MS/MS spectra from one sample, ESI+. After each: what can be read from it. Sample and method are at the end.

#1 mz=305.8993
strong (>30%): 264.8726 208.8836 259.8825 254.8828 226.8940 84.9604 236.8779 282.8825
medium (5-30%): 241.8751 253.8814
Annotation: Likely inorganic or metal-containing ion. Confidence 0.80. RT = 14.2 min

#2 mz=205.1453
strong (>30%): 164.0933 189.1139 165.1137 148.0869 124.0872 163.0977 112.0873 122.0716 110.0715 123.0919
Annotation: Mass differences fit C3H6 to 163.0977. Low-mass fragments fit 148.0869 C8H10N3+, 123.0919 C7H11N2+. RT = 13.8 min

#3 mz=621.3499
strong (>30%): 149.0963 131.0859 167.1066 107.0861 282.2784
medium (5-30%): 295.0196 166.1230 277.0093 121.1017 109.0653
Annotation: Low-mass fragments fit 131.0859 C10H11+, 121.1017 C9H13+, 107.0861 C8H11+. RT = 10.4 min

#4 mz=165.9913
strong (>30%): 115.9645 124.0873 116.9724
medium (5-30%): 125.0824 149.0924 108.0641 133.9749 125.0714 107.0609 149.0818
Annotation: Likely inorganic or metal-containing ion. A better scan would help confirm this. Confidence 0.76. RT = 14.1 min

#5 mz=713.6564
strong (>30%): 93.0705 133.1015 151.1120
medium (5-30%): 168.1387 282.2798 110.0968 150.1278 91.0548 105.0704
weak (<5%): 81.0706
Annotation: Tentative formulas, best first: C46H85N2O3+, score 0.41. Low-mass fragments fit 150.1278 C10H16N+, 133.1015 C10H13+, 110.0968 C7H12N+, 105.0704 C8H9+, 93.0705 C7H9+, 91.0548 C7H7+. RT = 11.9 min

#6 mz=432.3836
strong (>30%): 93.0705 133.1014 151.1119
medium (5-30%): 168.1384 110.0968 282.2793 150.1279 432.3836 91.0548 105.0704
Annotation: C28H50NO2+; most likely C28H49NO2 as [M+H]+. No structure assigned. Confidence 0.77. RT = 10.0 min.
Fragment ions: 91.0548 C7H7+; 93.0705 C7H9+; 105.0704 C8H9+; 110.0968 C7H12N+; 133.1014 C10H13+; 150.1279 C10H16N+; 151.1119 C10H15O+; 168.1384 C10H18NO+; 282.2793 C18H36NO+; 432.3836 C28H50NO2+ (precursor)

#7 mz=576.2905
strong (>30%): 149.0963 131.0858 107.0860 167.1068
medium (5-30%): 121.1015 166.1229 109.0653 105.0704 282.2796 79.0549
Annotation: Low-mass fragments fit 131.0858 C10H11+, 121.1015 C9H13+, 107.0860 C8H11+, 105.0704 C8H9+, 79.0549 C6H7+. RT = 10.4 min

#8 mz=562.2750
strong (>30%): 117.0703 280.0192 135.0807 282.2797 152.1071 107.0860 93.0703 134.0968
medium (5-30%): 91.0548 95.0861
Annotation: Low-mass fragments fit 134.0968 C9H12N+, 117.0703 C9H9+, 107.0860 C8H11+, 95.0861 C7H11+, 93.0703 C7H9+, 91.0548 C7H7+. Often a marker: 91.0548 (benzyl or tropylium); isomers are possible. RT = 10.2 min

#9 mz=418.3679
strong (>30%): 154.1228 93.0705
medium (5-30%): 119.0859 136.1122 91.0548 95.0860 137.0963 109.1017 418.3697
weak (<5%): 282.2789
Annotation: Tentative composition C27H48NO2+. Confidence 0.60. RT = 10.6 min.
Fragment ions: 91.0548 C7H7+; 93.0705 C7H9+; 95.0860 C7H11+; 109.1017 C8H13+; 119.0859 C9H11+; 136.1122 C9H14N+; 137.0963 C9H13O+; 154.1228 C9H16NO+; 282.2789 C18H36NO+; 418.3697 C27H48NO2+ (precursor)

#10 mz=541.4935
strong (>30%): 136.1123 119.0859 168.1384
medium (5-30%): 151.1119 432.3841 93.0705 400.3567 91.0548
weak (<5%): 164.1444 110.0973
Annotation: Tentative formulas, best first: C32H65N2O4+, score 0.46. Low-mass fragments fit 136.1123 C9H14N+, 119.0859 C9H11+, 93.0705 C7H9+, 91.0548 C7H7+. RT = 10.6 min

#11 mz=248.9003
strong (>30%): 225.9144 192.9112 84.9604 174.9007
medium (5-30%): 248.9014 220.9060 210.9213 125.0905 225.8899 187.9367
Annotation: Mass differences fit CO to 220.9060, C2H2O3 to 174.9007. RT = 14.3 min

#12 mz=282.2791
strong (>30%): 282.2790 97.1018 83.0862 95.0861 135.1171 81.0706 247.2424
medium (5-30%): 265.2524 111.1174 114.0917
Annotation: A weak lead: FA 18:1 amide, C18H35NO, [M+H]+. Confidence 0.52. RT = 10.6 min.
Fragment ions: 81.0706 C6H9+; 83.0862 C6H11+; 95.0861 C7H11+; 97.1018 C7H13+; 111.1174 C8H15+; 114.0917 C6H12NO+; 135.1171 C10H15+; 247.2424 C18H31+ (H2O + NH3 lost); 265.2524 C18H33O+ (NH3 lost); 282.2790 C18H36NO+ (precursor)

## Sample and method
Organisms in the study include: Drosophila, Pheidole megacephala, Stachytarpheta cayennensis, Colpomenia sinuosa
MS platform: Q Exactive
Preparation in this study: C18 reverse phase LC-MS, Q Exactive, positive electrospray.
This injection: extract: methanol (100%); latitude and longitude as deposited: 21.64 N, 158.07 W; method: C18 reverse phase, positive mode, Q Exactive; material: seawater dissolved organic matter
Title: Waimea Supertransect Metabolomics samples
